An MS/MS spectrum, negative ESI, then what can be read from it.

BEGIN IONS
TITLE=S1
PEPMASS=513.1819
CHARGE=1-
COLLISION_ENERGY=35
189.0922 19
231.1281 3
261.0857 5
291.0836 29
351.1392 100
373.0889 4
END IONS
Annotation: Composition C20H33O15-; not identified further. A better scan would help confirm this. Much of the strong signal is not assigned to this ion. Retention 1761 s.

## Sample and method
Listed for the study as a whole: Petroselinum crispum, blank sample
Acquired on: LTQ-FT (Thermo Fisher Scientific)
Sample metadata: cultivar: Paramount; treatment: cultivation shelf grown; tissue: shoot
Dataset: LC-MS analysis of parsley
